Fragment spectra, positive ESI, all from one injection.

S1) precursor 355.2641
m/z 81.0707   8% = C6H9+; 105.0700   10% = C8H9+; 107.0859   7% = C8H11+; 133.1015   8% = C10H13+; 135.1173   8% = C10H15+; 145.1013   12% = C11H13+; 147.1170   12% = C11H15+; 159.1171   24% = C12H15+; 161.1325   10% = C12H17+; 173.1327   13% = C13H17+; 213.1642   10% = C16H21+; 218.8686   8%; 308.9001   41%; 309.6627   8%; 319.2420   7% = C24H31+ (2 H2O lost); 331.9167   8%; 337.2542   13% = C24H33O+ (H2O lost); 355.2632   100% = precursor
Call: Ion formula C24H35O2+; adduct and structure open. Likely class: Steroids and steroid derivatives. Estimated probability 0.99. tR 474 s.

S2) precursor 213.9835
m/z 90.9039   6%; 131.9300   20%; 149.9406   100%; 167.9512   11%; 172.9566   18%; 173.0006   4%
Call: Likely inorganic or metal-containing ion. Estimated probability 0.80. tR 479 s.

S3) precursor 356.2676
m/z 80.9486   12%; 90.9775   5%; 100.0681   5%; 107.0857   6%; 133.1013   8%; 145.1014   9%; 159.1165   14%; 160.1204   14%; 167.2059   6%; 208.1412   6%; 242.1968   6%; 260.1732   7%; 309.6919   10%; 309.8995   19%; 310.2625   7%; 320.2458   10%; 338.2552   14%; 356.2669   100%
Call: Ion formula probably C24H35O2+. The selected precursor is its M+1 isotope peak. tR 480 s.

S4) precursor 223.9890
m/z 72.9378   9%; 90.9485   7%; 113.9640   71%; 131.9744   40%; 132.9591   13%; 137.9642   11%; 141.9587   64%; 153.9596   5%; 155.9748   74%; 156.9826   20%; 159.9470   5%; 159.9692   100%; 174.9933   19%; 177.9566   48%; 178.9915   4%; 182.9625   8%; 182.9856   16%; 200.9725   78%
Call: Likely inorganic or metal-containing ion. Estimated probability 0.80. tR 486 s.

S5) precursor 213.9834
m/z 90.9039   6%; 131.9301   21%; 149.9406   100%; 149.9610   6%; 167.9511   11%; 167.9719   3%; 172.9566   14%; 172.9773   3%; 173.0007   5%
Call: Likely inorganic or metal-containing ion. Estimated probability 0.80. tR 489 s.

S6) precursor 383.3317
m/z 69.0708   5% = C5H9+; 80.9487   5%; 81.0706   21% = C6H9+; 95.0863   17% = C7H11+; 97.0654   6% = C6H9O+; 97.1016   5% = C7H13+; 107.0859   8% = C8H11+; 109.1015   9% = C8H13+; 121.1016   5% = C9H13+; 135.1168   11% = C10H15+; 147.1175   5% = C11H15+; 149.1328   6% = C11H17+; 161.0961   9% = C11H13O+; 163.1481   8% = C12H19+; 175.1122   8% = C12H15O+; 191.1795   5% = C14H23+; 247.2414   19%; 383.3306   100% = precursor
Call: C27H43O+; most likely C27H42O as [M+H]+. No structure assigned. Likely class: Steroids and steroid derivatives. Estimated probability 0.80. tR 504 s.
Possible structures for C27H42O [M+H]+ (probability): 3,5-cholestadien-7-one, CC(C)CCCC(C)C1CCC2C3C(=O)C=C4C=CCCC4(C)C3CCC12C: 0.20 | CC(C)CCCC(C)C1CCC2C3=CC=C4CC(=O)CCC4(C)C3CCC21C: 0.18 | something else: 0.62

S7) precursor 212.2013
m/z 55.0550   17% = C4H7+; 60.0453   30% = C2H6NO+; 69.0706   28% = C5H9+; 70.0659   73% = C4H8N+; 71.0691   33%; 72.0451   32% = C3H6NO+; 83.0862   37% = C6H11+; 86.0971   89% = C5H12N+; 87.1003   61%; 97.1017   43% = C7H13+; 98.0605   25% = C5H8NO+; 139.1313   16%; 147.9448   18%; 149.1328   20% = C11H17+ (C2H9NO lost); 170.1540   19% = C10H20NO+ (C3H6 lost); 170.1905   100% = C11H24N+ (C2H2O lost); 184.1528   34%; 212.2010   71% = precursor
Call: C13H26NO+; most likely C13H25NO as [M+H]+. No structure assigned. Estimated probability 0.79. tR 505 s.
Possible structures for C13H25NO [M+H]+ (probability): N-undec-10-enylacetamide, C=CCCCCCCCCCNC(C)=O: 0.32 | something else: 0.68

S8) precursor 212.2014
m/z 55.0551   17% = C4H7+; 60.0452   25% = C2H6NO+; 69.0707   27% = C5H9+; 70.0659   67% = C4H8N+; 71.0693   33%; 72.0451   22% = C3H6NO+; 83.0863   35% = C6H11+; 86.0971   70% = C5H12N+; 87.1003   55%; 97.1017   41% = C7H13+; 99.0637   15%; 147.9451   19%; 149.1328   15% = C11H17+ (C2H9NO lost); 170.1546   18% = C10H20NO+ (C3H6 lost); 170.1904   100% = C11H24N+ (C2H2O lost); 171.1126   15%; 184.1529   31%; 212.2009   65% = precursor
Call: C13H26NO+; most likely C13H25NO as [M+H]+. No structure assigned. Estimated probability 0.79. tR 515 s.
Possible structures for C13H25NO [M+H]+ (probability): N-undec-10-enylacetamide, C=CCCCCCCCCCNC(C)=O: 0.32 | something else: 0.68

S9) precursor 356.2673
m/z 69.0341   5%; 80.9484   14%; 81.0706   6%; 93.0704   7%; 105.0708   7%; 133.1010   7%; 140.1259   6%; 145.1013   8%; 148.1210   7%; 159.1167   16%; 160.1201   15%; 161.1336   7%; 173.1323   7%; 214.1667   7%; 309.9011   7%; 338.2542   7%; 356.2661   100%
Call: Ion formula probably C24H35O2+. The selected precursor is its M+1 isotope peak. Estimated probability 0.85. tR 526 s.

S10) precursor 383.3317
m/z 71.0863   5% = C5H11+; 80.9484   5%; 81.0706   13% = C6H9+; 93.0703   5% = C7H9+; 95.0861   13% = C7H11+; 97.0651   4% = C6H9O+; 107.0858   8% = C8H11+; 109.1018   7% = C8H13+; 121.1014   4% = C9H13+; 123.1177   4% = C9H15+; 133.1015   4% = C10H13+; 135.1176   7% = C10H15+; 149.0966   4% = C10H13O+; 149.1328   6% = C11H17+; 163.1483   7% = C12H19+; 175.1125   7% = C12H15O+; 247.2410   11%; 383.3315   100% = precursor
Call: [M+H]+ of C27H42O, probably Cholest-4,6-Dien-3-One, CC(C)CCCC(C)C1CCC2C3C=CC4=CC(=O)CCC4(C)C3CCC12C. Estimated probability 0.75. tR 533 s.
Possible structures for C27H42O [M+H]+ (probability): Cholest-4,6-Dien-3-One, CC(C)CCCC(C)C1CCC2C3C=CC4=CC(=O)CCC4(C)C3CCC12C: 0.75 | something else: 0.25

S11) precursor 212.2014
m/z 55.0551   19% = C4H7+; 60.0453   23% = C2H6NO+; 69.0707   23% = C5H9+; 70.0659   53% = C4H8N+; 71.0692   30%; 72.0451   20% = C3H6NO+; 83.0863   29% = C6H11+; 86.0971   65% = C5H12N+; 87.1003   48%; 97.1018   32% = C7H13+; 98.0607   17% = C5H8NO+; 147.9448   14%; 149.1328   11% = C11H17+ (C2H9NO lost); 170.1539   16% = C10H20NO+ (C3H6 lost); 170.1905   100% = C11H24N+ (C2H2O lost); 171.1126   16%; 184.1529   25%; 212.2011   59% = precursor
Call: C13H26NO+; most likely C13H25NO as [M+H]+. No structure assigned. Estimated probability 0.79. tR 534 s.
Possible structures for C13H25NO [M+H]+ (probability): N-undec-10-enylacetamide, C=CCCCCCCCCCNC(C)=O: 0.32 | something else: 0.68

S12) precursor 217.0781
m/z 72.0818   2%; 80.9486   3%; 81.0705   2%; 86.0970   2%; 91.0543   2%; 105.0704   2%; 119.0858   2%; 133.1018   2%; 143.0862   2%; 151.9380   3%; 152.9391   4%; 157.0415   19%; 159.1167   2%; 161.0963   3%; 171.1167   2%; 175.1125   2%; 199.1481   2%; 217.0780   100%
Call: Small ions: 143.0862 C11H11+, 105.0704 C8H9+, 91.0543 C7H7+. No confident formula. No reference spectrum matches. tR 535 s.

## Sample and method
Organism or sample type: Mus musculus
Acquired on: Q Exactive
Material: feces
Treatment: no spike-in
Genotype: ApoE knockout
Study: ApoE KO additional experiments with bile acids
